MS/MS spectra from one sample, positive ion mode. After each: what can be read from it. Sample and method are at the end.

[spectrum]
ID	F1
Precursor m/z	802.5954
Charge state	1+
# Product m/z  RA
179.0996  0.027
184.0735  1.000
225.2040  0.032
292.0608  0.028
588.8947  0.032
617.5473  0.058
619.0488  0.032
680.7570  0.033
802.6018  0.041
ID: Likely formula C44H84NO9P ([M+H]+, ion C44H85NO9P+). Likely class: Glycerophospholipids. (p = 0.80).
Peak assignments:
- 184.0735: C5H15NO4P+
- 802.6018: precursor

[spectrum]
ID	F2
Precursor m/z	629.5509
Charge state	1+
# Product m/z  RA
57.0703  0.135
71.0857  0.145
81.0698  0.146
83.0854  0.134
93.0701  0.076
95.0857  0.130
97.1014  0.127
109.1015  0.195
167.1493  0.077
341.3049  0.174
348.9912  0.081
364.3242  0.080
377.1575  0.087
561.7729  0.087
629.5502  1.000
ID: Tentative composition C41H73O4+.
Peak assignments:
- 57.0703: C4H9+
- 71.0857: C5H11+
- 81.0698: C6H9+
- 83.0854: C6H11+
- 93.0701: C7H9+
- 95.0857: C7H11+
- 97.1014: C7H13+
- 109.1015: C8H13+
- 341.3049: C21H41O3+
- 629.5502: precursor

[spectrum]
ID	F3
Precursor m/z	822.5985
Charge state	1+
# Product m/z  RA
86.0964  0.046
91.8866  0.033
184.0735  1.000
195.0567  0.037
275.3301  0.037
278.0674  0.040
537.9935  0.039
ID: Tentative composition C47H85NO8P+. (p = 0.80).
Peak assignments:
- 86.0964: C5H12N+
- 184.0735: C5H15NO4P+

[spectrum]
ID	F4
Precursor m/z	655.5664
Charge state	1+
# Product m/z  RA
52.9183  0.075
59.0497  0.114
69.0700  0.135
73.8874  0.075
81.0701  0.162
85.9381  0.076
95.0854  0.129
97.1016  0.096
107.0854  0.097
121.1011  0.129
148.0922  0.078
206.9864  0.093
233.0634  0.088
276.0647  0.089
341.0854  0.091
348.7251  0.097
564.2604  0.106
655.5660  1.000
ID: Tentative composition C43H75O4+. This scan alone may not settle the call.

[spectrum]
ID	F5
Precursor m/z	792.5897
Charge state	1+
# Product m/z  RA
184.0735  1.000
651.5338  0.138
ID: Likely formula C46H82NO7P ([M+H]+, ion C46H83NO7P+). (p = 0.81).
Peak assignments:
- 184.0735: C5H15NO4P+

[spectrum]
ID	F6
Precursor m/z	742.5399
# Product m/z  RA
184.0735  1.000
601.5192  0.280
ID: Tentative composition C39H78NNaO8P+. Another ion of the same compound would help confirm this. (p = 0.77).
Peak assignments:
- 601.5192: C37H70NaO4+ loss of C2H8NO4P

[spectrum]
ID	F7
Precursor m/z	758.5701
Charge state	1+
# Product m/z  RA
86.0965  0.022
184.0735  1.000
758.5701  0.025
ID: Likely formula C42H80NO8P ([M+H]+, ion C42H81NO8P+). Likely class: Glycerophospholipids. (p = 0.89).
Peak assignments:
- 184.0735: C5H15NO4P+
- 758.5701: precursor

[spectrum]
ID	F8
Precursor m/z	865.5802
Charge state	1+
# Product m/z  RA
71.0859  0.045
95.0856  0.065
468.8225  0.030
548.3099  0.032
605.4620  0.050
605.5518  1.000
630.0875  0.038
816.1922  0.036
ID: Likely formula C45H85O13P ([M+H]+, ion C45H86O13P+). Likely class: Glycerophospholipids. (p = 0.75).
Peak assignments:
- 71.0859: C5H11+
- 95.0856: C7H11+
- 605.4620: C33H65O9+
- 605.5518: C39H73O4+

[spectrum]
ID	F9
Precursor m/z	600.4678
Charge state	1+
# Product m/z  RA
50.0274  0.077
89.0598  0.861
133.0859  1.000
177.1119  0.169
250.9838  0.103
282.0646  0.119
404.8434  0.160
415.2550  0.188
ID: Likely Polidocanol, CCCCCCCCCCCCOCCOCCOCCOCCOCCOCCOCCOCCOCCO or a close isomer (C30H62O10, [M+NH4]+). Likely class: Organooxygen compounds. (p = 0.70).
Peak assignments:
- 89.0598: C4H9O2+
- 133.0859: C6H13O3+
- 177.1119: C8H17O4+
- 415.2550: C18H39O10+ loss of C12H27N
Possible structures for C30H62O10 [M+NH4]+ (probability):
- 0.70 Polidocanol, CCCCCCCCCCCCOCCOCCOCCOCCOCCOCCOCCOCCOCCO
- 0.30 other

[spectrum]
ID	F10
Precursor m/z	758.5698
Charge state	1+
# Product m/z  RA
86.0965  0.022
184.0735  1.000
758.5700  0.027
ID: Likely formula C42H80NO8P ([M+H]+, ion C42H81NO8P+). (p = 0.89).
Peak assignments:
- 184.0735: C5H15NO4P+
- 758.5700: precursor

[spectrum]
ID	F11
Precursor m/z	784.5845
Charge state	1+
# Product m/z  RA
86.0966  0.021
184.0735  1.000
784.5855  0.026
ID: Likely the lipid PC 36:3 (C44H82NO8P, [M+H]+). (p = 0.79).
Peak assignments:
- 184.0735: C5H15NO4P+
- 784.5855: precursor

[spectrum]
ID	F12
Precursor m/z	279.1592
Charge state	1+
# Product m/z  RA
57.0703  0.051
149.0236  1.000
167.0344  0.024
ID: [M+H]+ of C16H22O4; best candidate, uncertain: MEHP, CCCCC(CC)COC(=O)c1ccccc1C(=O)O. Likely class: Benzene and substituted derivatives. (p = 0.66).
Peak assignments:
- 57.0703: C4H9+
- 149.0236: C8H5O3+ loss of C8H18O
Possible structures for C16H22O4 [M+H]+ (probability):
- 0.66 MEHP, CCCCC(CC)COC(=O)c1ccccc1C(=O)O
- 0.04 Octyl hydrogen phthalate, CCCCCCCCOC(=O)c1ccccc1C(=O)O
- 0.30 other

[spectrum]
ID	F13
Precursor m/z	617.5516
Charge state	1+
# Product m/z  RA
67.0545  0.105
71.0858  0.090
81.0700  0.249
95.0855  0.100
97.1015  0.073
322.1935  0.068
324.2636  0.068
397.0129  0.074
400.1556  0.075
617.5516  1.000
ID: Tentative composition C40H73O4+. (p = 0.78).
Peak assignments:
- 67.0545: C5H7+
- 71.0858: C5H11+
- 81.0700: C6H9+
- 95.0855: C7H11+
- 97.1015: C7H13+
- 617.5516: precursor

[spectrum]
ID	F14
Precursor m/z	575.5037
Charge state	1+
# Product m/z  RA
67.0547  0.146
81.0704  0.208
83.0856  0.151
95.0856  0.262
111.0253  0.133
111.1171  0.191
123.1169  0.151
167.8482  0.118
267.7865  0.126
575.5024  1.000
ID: Tentative composition C37H67O4+.
Peak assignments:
- 67.0547: C5H7+
- 81.0704: C6H9+
- 83.0856: C6H11+
- 95.0856: C7H11+
- 111.1171: C8H15+
- 123.1169: C9H15+
- 575.5024: precursor

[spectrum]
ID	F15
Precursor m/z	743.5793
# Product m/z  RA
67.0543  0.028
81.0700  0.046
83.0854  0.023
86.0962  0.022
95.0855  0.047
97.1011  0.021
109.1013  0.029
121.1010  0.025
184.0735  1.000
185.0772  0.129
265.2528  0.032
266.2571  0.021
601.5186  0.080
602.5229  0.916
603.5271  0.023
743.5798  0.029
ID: Tentative composition C42H81NO7P+. The selected precursor is its M+1 isotope peak.

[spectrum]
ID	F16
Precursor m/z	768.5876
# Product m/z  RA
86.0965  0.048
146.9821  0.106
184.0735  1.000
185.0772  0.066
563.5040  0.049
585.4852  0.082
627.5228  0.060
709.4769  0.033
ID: The ion is C44H83NO7P+. Likely class: Glycerophospholipids. (p = 0.96).
Peak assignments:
- 86.0965: C5H12N+
- 184.0735: C5H15NO4P+
- 563.5040: C36H67O4+

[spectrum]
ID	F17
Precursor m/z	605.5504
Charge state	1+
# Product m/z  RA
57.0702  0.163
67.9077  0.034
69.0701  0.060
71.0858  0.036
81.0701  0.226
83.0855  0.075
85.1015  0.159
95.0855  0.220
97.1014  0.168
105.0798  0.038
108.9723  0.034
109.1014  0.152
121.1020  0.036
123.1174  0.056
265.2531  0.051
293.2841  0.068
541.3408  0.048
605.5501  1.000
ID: Likely formula C39H74O5 ([M+H-H2O]+, ion C39H73O4+). Likely class: Glycerolipids. (p = 0.89).
Peak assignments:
- 57.0702: C4H9+
- 69.0701: C5H9+
- 71.0858: C5H11+
- 81.0701: C6H9+
- 83.0855: C6H11+
- 85.1015: C6H13+
- 95.0855: C7H11+
- 97.1014: C7H13+
- 109.1014: C8H13+
- 121.1020: C9H13+
- 123.1174: C9H15+
- 265.2531: C18H33O+
- 293.2841: C20H37O+
- 605.5501: precursor

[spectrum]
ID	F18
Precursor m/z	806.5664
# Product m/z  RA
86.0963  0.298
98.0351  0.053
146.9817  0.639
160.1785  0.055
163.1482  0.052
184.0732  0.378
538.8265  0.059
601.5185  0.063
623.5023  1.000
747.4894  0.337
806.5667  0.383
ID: Likely the lipid PC 36:3 (C44H82NO8P, [M+Na]+). (p = 0.84).
Peak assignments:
- 86.0963: C5H12N+
- 146.9817: C2H5NaO4P+
- 163.1482: C12H19+
- 806.5667: precursor

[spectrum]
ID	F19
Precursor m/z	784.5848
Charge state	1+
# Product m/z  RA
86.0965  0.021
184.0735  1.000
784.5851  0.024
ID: Likely the lipid PC 36:3 (C44H82NO8P, [M+H]+). (p = 0.79).
Peak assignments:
- 184.0735: C5H15NO4P+
- 784.5851: precursor

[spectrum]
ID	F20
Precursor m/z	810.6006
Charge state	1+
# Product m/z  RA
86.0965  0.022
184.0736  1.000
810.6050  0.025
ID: Likely formula C46H84NO8P ([M+H]+, ion C46H85NO8P+). (p = 0.82).
Peak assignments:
- 184.0736: C5H15NO4P+
- 810.6050: precursor

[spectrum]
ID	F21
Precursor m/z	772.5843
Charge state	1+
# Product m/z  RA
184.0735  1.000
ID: Tentative composition C43H83NO8P+.
Peak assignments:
- 184.0735: C5H15NO4P+

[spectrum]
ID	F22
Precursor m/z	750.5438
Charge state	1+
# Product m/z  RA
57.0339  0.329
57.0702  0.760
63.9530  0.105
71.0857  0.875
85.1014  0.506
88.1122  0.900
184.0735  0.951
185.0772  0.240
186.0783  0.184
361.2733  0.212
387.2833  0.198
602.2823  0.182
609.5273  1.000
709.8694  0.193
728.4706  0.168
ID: Tentative composition C43H77NO7P+. Likely class: Glycerophospholipids. This scan alone may not settle the call. (p = 0.89).
Peak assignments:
- 57.0339: C3H5O+
- 57.0702: C4H9+
- 71.0857: C5H11+
- 85.1014: C6H13+
- 88.1122: C5H14N+
- 184.0735: C5H15NO4P+
- 361.2733: C23H37O3+
- 609.5273: C41H69O3+ loss of C2H8NO4P

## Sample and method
Organism: Homo sapiens
Instrument: Thermo Q Exactive Orbitrap
Preparation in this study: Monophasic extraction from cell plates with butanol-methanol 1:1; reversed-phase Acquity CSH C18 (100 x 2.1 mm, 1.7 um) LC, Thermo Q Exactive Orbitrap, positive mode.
Extract: butanol-methanol 1:1
Strain: 22Rv1
Genotype: wild type control
Material: prostate cancer cells
This injection: condition: 22rv1_CTL
Project: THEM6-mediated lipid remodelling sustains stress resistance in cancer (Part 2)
